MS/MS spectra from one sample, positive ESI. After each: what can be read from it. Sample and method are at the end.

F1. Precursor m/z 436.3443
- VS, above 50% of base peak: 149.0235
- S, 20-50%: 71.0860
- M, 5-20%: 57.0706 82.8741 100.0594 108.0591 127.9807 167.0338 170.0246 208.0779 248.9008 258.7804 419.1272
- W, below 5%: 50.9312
Ion C26H46NO4+, likely [M+NH4]+ of C26H42O4; structure open. Class: Benzene and substituted derivatives. Eluted at 8.3 min.
Candidates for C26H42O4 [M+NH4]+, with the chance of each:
Dinonyl phthalate, CCCCCCCCCOC(=O)c1ccccc1C(=O)OCCCCCCCCC 0.11
Octyl decyl phthalate, CCCCCCCCCCOC(=O)c1ccccc1C(=O)OCCCCCCCC 0.05
1-O-heptyl 2-O-undecyl benzene-1,2-dicarboxylate, CCCCCCCCCCCOC(=O)c1ccccc1C(=O)OCCCCCCC 0.04
bis(2-ethylheptyl) benzene-1,2-dicarboxylate, CCCCCC(CC)COC(=O)c1ccccc1C(=O)OCC(CC)CCCCC 0.03
none of these 0.77
Peaks:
m/z 57.0706 C4H9+
m/z 71.0860 C5H11+
m/z 149.0235 C8H5O3+
m/z 167.0338 C8H7O4+

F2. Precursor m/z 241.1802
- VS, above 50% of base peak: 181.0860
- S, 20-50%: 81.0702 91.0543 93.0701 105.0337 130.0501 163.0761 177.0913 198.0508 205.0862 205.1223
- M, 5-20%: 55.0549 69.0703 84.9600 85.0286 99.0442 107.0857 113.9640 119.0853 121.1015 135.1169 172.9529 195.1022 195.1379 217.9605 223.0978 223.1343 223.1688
Tentative composition C14H25O3+. Some main peaks are unassigned, so the spectrum may be mixed. Eluted at 8.3 min.

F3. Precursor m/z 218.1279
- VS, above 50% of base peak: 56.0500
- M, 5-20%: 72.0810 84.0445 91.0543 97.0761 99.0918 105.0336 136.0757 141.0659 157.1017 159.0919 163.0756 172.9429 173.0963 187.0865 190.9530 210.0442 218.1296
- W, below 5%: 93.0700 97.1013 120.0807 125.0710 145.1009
Tentatively Noramidopyrine, CNc1c(C)n(C)n(-c2ccccc2)c1=O (C12H15N3O, [M+H]+). Eluted at 9.0 min.
Candidates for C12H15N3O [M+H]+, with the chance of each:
Noramidopyrine, CNc1c(C)n(C)n(-c2ccccc2)c1=O 0.58
none of these 0.42
Peaks:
m/z 56.0500 C3H6N+
m/z 72.0810 C4H10N+
m/z 84.0445 C4H6NO+
m/z 91.0543 C7H7+
m/z 93.0700 C7H9+
m/z 97.0761 C5H9N2+
m/z 97.1013 C7H13+
m/z 99.0918 C5H11N2+
m/z 105.0336 C7H5O+
m/z 120.0807 C8H10N+ (loss of C4H6N2O)
m/z 125.0710 C6H9N2O+ (loss of C6H7N)
m/z 136.0757 C8H10NO+ (loss of C4H6N2)
m/z 145.1009 C11H13+ (loss of CH3N3O)
m/z 159.0919 C10H11N2+ (loss of C2H5NO)
m/z 187.0865 C11H11N2O+ (loss of CH5N)
m/z 218.1296 precursor

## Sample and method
Organism: Homo sapiens
Mass spectrometer: Q Exactive
Method: C18 positive ESI, Q Exactive
Material: urine
Extract: methanol
Clinical group: healthy
Dataset: Amerindians UrbanizationGradient
MassIVE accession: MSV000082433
